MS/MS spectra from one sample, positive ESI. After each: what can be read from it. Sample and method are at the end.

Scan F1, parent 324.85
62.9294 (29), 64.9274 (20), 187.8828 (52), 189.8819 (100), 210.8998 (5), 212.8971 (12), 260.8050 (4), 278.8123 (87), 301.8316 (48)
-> Likely inorganic or metal-containing ion. (p = 0.80). Retention 320 s.

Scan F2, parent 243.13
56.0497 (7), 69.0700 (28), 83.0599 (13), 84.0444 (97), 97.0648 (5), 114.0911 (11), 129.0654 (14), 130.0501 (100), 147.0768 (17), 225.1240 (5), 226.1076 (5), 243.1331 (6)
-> Low-mass fragments fit 147.0768 C5H11N2O3+, 114.0911 C6H12NO+, 69.0700 C5H9+, 56.0497 C3H6N+. Retention 320 s.

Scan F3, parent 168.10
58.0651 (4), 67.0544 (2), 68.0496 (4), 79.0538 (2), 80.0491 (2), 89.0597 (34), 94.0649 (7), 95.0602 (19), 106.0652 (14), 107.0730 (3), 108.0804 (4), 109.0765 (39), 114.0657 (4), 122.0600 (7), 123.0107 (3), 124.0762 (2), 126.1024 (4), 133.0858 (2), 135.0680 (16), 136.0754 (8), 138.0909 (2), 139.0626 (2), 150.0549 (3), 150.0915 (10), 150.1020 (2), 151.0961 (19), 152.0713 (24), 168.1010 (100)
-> Low-mass fragments fit 138.0909 C8H12NO+, 136.0754 C8H10NO+, 126.1024 C6H12N3+, 124.0762 C7H10NO+, 122.0600 C7H8NO+, 114.0657 C4H8N3O+, 109.0765 C6H9N2+, 108.0804 C7H10N+, 106.0652 C7H8N+, 95.0602 C5H7N2+, 94.0649 C6H8N+, 89.0597 C4H9O2+, 80.0491 C5H6N+, 79.0538 C6H7+, 58.0651 C3H8N+. Possible markers: 136.0754 (tyrosine immonium), 89.0597 (polyethylene glycol unit). Retention 321 s.

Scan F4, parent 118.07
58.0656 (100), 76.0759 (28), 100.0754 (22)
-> Low-mass fragments fit 58.0656 C3H8N+. Retention 321 s.

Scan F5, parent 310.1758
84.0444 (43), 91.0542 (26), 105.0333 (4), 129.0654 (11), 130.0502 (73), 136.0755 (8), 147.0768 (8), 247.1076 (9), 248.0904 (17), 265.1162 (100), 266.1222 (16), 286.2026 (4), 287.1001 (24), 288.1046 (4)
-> Low-mass fragments fit 147.0768 C5H11N2O3+, 136.0755 C8H10NO+, 130.0502 C5H8NO3+, 129.0654 C5H9N2O2+, 91.0542 C7H7+, 84.0444 C4H6NO+. Possible markers: 91.0542 (benzyl or tropylium), 84.0444 (glutamate or glutamine fragment). Retention 322 s.

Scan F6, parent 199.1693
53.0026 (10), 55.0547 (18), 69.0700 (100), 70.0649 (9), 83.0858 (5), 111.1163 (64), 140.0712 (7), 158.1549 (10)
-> Low-mass fragments fit 83.0858 C6H11+, 69.0700 C5H9+, 55.0547 C4H7+. Retention 322 s.

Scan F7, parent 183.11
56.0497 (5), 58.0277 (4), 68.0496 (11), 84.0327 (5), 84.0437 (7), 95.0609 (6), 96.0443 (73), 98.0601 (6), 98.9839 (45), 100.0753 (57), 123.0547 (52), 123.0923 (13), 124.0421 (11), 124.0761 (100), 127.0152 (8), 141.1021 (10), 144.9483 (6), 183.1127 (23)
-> Low-mass fragments fit 141.1021 C7H13N2O+, 100.0753 C5H10NO+, 56.0497 C3H6N+. Retention 322 s.

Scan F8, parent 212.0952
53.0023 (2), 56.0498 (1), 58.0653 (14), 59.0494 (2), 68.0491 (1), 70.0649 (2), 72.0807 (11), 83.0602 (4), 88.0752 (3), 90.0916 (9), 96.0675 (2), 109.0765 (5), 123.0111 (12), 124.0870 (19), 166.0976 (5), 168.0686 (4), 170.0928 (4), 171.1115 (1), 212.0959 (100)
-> Low-mass fragments fit 124.0870 C6H10N3+, 109.0765 C6H9N2+, 90.0916 C4H12NO+, 88.0752 C4H10NO+, 83.0602 C4H7N2+, 72.0807 C4H10N+, 70.0649 C4H8N+, 59.0494 C3H7O+, 58.0653 C3H8N+. Retention 323 s.

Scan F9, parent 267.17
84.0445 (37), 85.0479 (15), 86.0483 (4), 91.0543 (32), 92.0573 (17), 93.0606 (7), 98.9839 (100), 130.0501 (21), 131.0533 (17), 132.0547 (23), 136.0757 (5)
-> Low-mass fragments fit 130.0501 C5H8NO3+, 91.0543 C7H7+, 84.0445 C4H6NO+. Possible markers: 91.0543 (benzyl or tropylium), 84.0445 (glutamate or glutamine fragment). Retention 324 s.

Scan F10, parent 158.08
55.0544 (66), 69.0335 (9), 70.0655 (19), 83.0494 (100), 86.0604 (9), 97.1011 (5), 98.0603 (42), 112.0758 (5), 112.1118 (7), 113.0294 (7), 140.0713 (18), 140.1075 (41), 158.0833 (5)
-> Low-mass fragments fit 98.0603 C5H8NO+, 86.0604 C4H8NO+, 83.0494 C5H7O+, 70.0655 C4H8N+, 69.0335 C4H5O+, 55.0544 C4H7+. Possible markers: 70.0655 (proline immonium). Retention 325 s.

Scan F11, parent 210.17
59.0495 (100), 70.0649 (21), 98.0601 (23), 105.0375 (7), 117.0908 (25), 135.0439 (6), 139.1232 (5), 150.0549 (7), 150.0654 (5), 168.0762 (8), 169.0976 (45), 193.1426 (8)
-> Unknown. Retention 327 s.

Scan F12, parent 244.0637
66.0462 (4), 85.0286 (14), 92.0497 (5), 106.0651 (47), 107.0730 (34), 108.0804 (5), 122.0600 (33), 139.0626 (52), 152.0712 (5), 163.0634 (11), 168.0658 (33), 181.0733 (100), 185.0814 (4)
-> Low-mass fragments fit 168.0658 C8H10NO3+, 122.0600 C7H8NO+, 106.0651 C7H8N+, 85.0286 C4H5O2+. Retention 330 s.

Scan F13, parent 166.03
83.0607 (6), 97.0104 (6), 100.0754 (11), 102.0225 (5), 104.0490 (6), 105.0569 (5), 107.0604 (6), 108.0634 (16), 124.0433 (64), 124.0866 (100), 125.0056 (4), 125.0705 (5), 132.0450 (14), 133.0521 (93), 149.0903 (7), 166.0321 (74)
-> Low-mass fragments fit 104.0490 C7H6N+. Retention 330 s.

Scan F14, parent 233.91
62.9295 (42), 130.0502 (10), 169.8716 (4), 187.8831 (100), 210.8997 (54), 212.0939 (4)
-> Likely inorganic or metal-containing ion. (p = 0.80). Retention 331 s.

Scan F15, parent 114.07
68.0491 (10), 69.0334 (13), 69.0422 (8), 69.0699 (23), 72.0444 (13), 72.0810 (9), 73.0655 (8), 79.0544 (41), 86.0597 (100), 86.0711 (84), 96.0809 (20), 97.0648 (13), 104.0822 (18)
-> Not annotated. Retention 331 s.

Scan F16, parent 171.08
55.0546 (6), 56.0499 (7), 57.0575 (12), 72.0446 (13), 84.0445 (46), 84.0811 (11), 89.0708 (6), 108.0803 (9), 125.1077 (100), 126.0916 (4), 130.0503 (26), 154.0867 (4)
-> Low-mass fragments fit 108.0803 C7H10N+, 55.0546 C4H7+. Retention 332 s.

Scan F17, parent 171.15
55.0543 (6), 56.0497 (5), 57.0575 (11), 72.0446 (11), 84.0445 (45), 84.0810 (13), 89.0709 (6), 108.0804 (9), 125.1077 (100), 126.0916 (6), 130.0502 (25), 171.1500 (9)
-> Low-mass fragments fit 126.0916 C7H12NO+, 125.1077 C7H13N2+, 89.0709 C3H9N2O+, 84.0810 C5H10N+, 84.0445 C4H6NO+, 72.0446 C3H6NO+, 55.0543 C4H7+. Possible markers: 84.0445 (glutamate or glutamine fragment). Retention 333 s.

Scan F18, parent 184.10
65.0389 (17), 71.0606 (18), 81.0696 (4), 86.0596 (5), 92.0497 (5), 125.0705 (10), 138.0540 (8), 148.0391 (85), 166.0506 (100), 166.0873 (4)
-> No annotation. Retention 333 s.

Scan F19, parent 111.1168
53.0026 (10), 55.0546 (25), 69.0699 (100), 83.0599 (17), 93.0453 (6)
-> Low-mass fragments fit 69.0699 C5H9+, 55.0546 C4H7+. Retention 335 s.

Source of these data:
Organism or sample type: Homo sapiens
Acquired on: Q Exactive
Method: pHILIC, Q Exactive, positive mode MS/MS
Smoking: NonSmoker
Clinical group: resistant hypertension patients
Extract: chloroform/methanol/water (1:3:1)
Material: urine
Data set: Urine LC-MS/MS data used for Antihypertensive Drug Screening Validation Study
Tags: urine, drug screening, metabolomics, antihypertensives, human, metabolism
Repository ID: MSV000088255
